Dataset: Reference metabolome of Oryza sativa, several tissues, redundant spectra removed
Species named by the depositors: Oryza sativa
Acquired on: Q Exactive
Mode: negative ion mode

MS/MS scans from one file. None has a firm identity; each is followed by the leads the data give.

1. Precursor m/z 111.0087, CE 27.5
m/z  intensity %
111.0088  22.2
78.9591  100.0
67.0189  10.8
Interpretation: Likely formula C5H4O3 ([M-H]-, ion C5H3O3-). Much of the strong signal is not assigned to this ion.

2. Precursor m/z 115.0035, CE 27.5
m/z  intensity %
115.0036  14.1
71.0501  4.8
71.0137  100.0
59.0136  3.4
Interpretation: [M-H]- of C4H4O4, probably Fumaric acid, O=C(O)C=CC(=O)O.
Fragment ions: m/z 71.0137 C3H3O2-; m/z 115.0036 C4H3O4- (precursor)
Structure candidates for C4H4O4 [M-H]-, most likely first: Fumaric acid, O=C(O)C=CC(=O)O (0.81); other (0.19)

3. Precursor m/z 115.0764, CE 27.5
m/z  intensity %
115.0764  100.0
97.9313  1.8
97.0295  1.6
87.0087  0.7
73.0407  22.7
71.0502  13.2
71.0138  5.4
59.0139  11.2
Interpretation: Likely formula C6H12O2 ([M-H]-, ion C6H11O2-).
Fragment ions: m/z 59.0139 C2H3O2-; m/z 71.0138 C3H3O2-; m/z 71.0502 C4H7O-; m/z 115.0764 C6H11O2- (precursor)
Structure candidates for C6H12O2 [M-H]-, most likely first: hexanoate, CCCCCC(=O)O (0.22); 2-ethylbutyric acid, CCC(CC)C(=O)O (0.11); 4-Methylvaleric acid, CC(C)CCC(=O)O (0.10); Cyclohexane-1,2-diol, OC1CCCCC1O (0.05); Methyl pentanoate, CCCCC(=O)OC (0.04); other (0.48)

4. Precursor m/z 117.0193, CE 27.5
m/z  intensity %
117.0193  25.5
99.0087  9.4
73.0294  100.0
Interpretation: [M-H]- of C4H6O4, probably Succinic acid, O=C(O)CCC(=O)O.
Fragment ions: m/z 73.0294 C3H5O2-; m/z 99.0087 C4H3O3-; m/z 117.0193 C4H5O4- (precursor)
Structure candidates for C4H6O4 [M-H]-, most likely first: Succinic acid, O=C(O)CCC(=O)O (0.72); other (0.28)

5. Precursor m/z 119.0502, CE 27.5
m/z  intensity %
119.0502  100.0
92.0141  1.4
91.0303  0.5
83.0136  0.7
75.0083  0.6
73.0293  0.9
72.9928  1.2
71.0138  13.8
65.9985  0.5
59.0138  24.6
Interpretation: Likely formula C8H8O ([M-H]-, ion C8H7O-).

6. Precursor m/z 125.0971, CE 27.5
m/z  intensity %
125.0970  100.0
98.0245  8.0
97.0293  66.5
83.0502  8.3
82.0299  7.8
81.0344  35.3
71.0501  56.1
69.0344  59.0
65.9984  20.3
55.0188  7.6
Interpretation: Precursor loses C3H6 to 83.0502, C4H8 to 69.0344. Fragments with one fitting formula: 83.0502 C5H7O-, 71.0501 C4H7O-, 69.0344 C4H5O-, 55.0188 C3H3O-. No confident formula. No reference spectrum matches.

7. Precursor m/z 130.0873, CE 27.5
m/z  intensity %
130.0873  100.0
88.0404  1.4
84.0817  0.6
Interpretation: Ion formula C6H12NO2-; adduct and structure open. Likely class: Carboxylic acids and derivatives.
Fragment ions: m/z 84.0817 C5H10N-; m/z 88.0404 C3H6NO2-; m/z 130.0873 C6H12NO2- (precursor)

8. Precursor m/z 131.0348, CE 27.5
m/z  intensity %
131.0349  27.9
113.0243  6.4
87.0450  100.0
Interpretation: [M-H]- of C5H8O4; best candidate, uncertain: Glutaric acid, O=C(O)CCCC(=O)O.
Fragment ions: m/z 87.0450 C4H7O2-; m/z 113.0243 C5H5O3-; m/z 131.0349 C5H7O4- (precursor)
Structure candidates for C5H8O4 [M-H]-, most likely first: Glutaric acid, O=C(O)CCCC(=O)O (0.65); Methylsuccinic acid, CC(CC(=O)O)C(=O)O (0.04); 2-hydroxy-2-methyl-3-oxobutanoic acid, CC(=O)C(C)(O)C(=O)O (0.03); other (0.28)

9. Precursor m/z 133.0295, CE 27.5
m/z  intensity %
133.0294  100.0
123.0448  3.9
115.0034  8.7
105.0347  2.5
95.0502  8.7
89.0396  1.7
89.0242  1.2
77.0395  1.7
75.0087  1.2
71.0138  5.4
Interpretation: Likely formula C8H6O2 ([M-H]-, ion C8H5O2-).

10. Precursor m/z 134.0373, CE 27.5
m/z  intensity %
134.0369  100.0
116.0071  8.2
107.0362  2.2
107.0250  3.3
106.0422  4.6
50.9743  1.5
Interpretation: Precursor loses CO to 106.0422. No confident formula. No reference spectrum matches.

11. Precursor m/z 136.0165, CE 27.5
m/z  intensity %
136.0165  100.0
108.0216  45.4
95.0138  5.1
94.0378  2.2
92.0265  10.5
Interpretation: Precursor loses CO to 108.0216, CO2 to 92.0265. Tentative formulas, best first: C3H7NO3P- 0.61. If right, neutral C3H8NO3P, [M-H]-. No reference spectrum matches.

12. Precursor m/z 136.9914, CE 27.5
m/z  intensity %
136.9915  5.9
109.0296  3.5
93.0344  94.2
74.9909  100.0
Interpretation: Best ion formula, uncertain: C3H5O4S-.
Fragment ions: m/z 74.9909 C2H3OS-; m/z 136.9915 C3H5O4S- (precursor)
Structure candidates for C3H6O4S [M-H]-, most likely first: O=C(O)C(O)CSO (in silico) (0.15); other (0.85)

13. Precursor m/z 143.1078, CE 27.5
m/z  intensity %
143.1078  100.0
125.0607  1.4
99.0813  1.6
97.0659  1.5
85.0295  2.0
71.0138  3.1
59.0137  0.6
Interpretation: Likely formula C8H16O2 ([M-H]-, ion C8H15O2-).
Fragment ions: m/z 59.0137 C2H3O2-; m/z 71.0138 C3H3O2-; m/z 85.0295 C4H5O2-; m/z 97.0659 C6H9O-; m/z 99.0813 C6H11O-; m/z 143.1078 C8H15O2- (precursor)

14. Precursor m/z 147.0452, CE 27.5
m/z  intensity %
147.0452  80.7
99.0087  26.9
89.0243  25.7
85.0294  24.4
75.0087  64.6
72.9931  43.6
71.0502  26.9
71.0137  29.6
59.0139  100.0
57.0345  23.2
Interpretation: Ion formula C9H7O2-; adduct and structure open.

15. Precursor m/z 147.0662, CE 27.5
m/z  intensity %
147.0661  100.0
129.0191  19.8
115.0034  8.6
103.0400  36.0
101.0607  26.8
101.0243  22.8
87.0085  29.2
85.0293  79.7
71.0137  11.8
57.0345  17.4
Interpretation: Best ion formula, uncertain: C6H11O4-. This spectrum alone may not be enough to confirm it.
Fragment ions: m/z 57.0345 C3H5O-; m/z 71.0137 C3H3O2-; m/z 85.0293 C4H5O2-; m/z 87.0085 C3H3O3-; m/z 101.0243 C4H5O3-; m/z 101.0607 C5H9O2-; m/z 103.0400 C4H7O3-; m/z 147.0661 C6H11O4- (precursor)

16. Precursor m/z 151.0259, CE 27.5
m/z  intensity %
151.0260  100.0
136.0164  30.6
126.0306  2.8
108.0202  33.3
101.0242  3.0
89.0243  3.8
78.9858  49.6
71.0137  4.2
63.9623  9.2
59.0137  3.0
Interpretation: Likely formula C5H4N4O2 ([M-H]-, ion C5H3N4O2-).

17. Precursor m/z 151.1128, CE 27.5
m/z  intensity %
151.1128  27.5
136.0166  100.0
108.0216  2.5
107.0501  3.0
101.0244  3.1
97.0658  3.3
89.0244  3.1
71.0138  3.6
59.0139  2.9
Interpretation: Best ion formula, uncertain: C10H15O-. Much of the strong signal is not assigned to this ion.

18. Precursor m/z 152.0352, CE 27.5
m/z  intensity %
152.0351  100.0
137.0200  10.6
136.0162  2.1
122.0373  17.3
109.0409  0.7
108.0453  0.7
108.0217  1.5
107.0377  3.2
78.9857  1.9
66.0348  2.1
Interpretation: Likely formula C7H7NO3 ([M-H]-, ion C7H6NO3-).

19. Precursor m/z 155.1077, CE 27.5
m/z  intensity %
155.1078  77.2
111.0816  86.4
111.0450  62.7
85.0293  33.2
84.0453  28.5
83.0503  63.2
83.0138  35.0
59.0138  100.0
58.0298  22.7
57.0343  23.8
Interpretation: Likely formula C9H16O2 ([M-H]-, ion C9H15O2-).
Fragment ions: m/z 57.0343 C3H5O-; m/z 59.0138 C2H3O2-; m/z 83.0138 C4H3O2-; m/z 83.0503 C5H7O-; m/z 85.0293 C4H5O2-; m/z 111.0450 C6H7O2-; m/z 111.0816 C7H11O-; m/z 155.1078 C9H15O2- (precursor)

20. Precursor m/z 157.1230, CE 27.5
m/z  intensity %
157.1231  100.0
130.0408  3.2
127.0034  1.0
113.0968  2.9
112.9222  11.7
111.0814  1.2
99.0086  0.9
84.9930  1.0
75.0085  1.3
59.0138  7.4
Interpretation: Likely formula C9H18O2 ([M-H]-, ion C9H17O2-).

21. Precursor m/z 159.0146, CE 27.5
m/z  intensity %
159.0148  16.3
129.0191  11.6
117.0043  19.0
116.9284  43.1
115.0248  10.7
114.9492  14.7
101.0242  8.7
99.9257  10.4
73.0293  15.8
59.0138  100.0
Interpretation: Precursor loses C2H2O to 117.0043, CO2 to 115.0248. No confident formula. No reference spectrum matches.

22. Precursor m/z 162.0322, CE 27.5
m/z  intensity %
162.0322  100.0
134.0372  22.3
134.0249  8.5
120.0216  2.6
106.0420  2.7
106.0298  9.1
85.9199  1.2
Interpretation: Precursor loses CO to 134.0372, C2H2O to 120.0216. No confident formula. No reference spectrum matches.

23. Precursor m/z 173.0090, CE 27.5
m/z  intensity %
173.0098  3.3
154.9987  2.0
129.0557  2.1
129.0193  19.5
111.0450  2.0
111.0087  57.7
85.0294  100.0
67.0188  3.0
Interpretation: [M-H]- of C6H6O6, probably Aconitic acid, O=C(O)C=C(CC(=O)O)C(=O)O. Likely class: Carboxylic acids and derivatives.
Fragment ions: m/z 85.0294 C4H5O2-; m/z 111.0087 C5H3O3-; m/z 129.0193 C5H5O4-; m/z 173.0098 C6H5O6- (precursor)
Structure candidates for C6H6O6 [M-H]-, most likely first: Aconitic acid, O=C(O)C=C(CC(=O)O)C(=O)O (0.88); other (0.12)

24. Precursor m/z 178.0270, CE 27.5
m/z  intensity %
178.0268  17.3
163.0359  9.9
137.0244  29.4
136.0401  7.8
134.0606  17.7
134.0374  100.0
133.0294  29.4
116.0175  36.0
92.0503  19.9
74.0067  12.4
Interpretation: Precursor loses CO2 to 134.0374. No confident formula. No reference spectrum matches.

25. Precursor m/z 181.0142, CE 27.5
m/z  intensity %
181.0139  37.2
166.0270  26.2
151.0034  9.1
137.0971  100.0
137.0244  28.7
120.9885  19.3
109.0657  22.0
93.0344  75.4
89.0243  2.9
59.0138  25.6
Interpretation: Precursor loses CO2 to 137.0244. Fragments with one fitting formula: 93.0344 C6H5O-, 59.0138 C2H3O2-. No confident formula. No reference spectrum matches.

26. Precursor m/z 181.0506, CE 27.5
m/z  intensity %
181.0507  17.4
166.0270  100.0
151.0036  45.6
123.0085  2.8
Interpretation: [M-H]- of C9H10O4; best candidate, uncertain: Syringaldehyde, COc1cc(C=O)cc(OC)c1O. Likely class: Phenols.
Fragment ions: m/z 166.0270 C8H6O4-•; m/z 181.0507 C9H9O4- (precursor)
Structure candidates for C9H10O4 [M-H]-, most likely first: Syringaldehyde, COc1cc(C=O)cc(OC)c1O (0.59); 3,4-Dimethoxy-5-hydroxybenzaldehyde, COc1cc(C=O)cc(O)c1OC (0.04); other (0.37)

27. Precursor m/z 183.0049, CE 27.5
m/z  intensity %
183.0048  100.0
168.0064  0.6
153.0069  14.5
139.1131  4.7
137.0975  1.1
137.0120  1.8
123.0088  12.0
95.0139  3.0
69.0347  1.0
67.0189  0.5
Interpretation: Ion formula C6H3N2O5-; adduct and structure open.

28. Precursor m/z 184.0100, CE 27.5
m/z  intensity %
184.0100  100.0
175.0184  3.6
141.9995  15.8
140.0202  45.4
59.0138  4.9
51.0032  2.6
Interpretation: Precursor loses C2H2O to 141.9995, CO2 to 140.0202. No confident formula. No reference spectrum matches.

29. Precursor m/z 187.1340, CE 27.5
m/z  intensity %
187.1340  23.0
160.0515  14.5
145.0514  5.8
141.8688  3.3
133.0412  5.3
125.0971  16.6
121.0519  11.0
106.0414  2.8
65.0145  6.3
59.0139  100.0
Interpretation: Fragments with one fitting formula: 125.0971 C8H13O-, 59.0139 C2H3O2-. Tentative formulas, best first: C10H19O3- 0.22. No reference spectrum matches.

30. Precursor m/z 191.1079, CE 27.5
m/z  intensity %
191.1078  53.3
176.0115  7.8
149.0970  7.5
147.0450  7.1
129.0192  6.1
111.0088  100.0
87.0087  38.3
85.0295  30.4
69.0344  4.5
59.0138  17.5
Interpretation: Ion formula C12H15O2-; adduct and structure open. Much of the strong signal is not assigned to this ion.

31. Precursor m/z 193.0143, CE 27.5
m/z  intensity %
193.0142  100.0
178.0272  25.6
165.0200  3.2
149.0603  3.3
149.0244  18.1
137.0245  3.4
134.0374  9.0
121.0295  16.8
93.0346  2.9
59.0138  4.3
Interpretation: Likely formula C9H6O5 ([M-H]-, ion C9H5O5-).
Fragment ions: m/z 93.0346 C6H5O-; m/z 121.0295 C7H5O2-; m/z 137.0245 C7H5O3-; m/z 149.0244 C8H5O3-; m/z 165.0200 C8H5O4-; m/z 193.0142 C9H5O5- (precursor)

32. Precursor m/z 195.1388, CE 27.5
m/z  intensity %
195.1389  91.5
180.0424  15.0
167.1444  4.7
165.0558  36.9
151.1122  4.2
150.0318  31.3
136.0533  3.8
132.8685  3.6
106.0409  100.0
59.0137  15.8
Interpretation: Best ion formula, uncertain: C12H19O2-. Much of the strong signal is not assigned to this ion.

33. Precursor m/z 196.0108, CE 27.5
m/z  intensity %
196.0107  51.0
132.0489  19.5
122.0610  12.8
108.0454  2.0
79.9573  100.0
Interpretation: Likely formula C5H11NO3S2 ([M-H]-, ion C5H10NO3S2-).
Fragment ions: m/z 132.0489 C5H10NOS-; m/z 196.0107 C5H10NO3S2- (precursor)

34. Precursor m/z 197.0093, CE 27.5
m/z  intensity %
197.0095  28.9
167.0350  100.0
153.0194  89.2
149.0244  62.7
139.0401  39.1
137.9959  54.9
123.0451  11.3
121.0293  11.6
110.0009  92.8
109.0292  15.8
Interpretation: Likely formula C8H6O6 ([M-H]-, ion C8H5O6-).
Fragment ions: m/z 109.0292 C6H5O2-; m/z 153.0194 C7H5O4-; m/z 197.0095 C8H5O6- (precursor)
Structure candidates for C8H6O6 [M-H]-, most likely first: 2,5-Dihydroxyterephthalic acid, O=C(O)c1cc(O)c(C(=O)O)cc1O (0.09); Puberulic acid, O=C(O)c1cc(O)c(O)c(=O)c(O)c1 (0.05); 5-methoxycarbonyl-4-oxopyran-3-carboxylic acid, COC(=O)c1cocc(C(=O)O)c1=O (0.04); other (0.82)
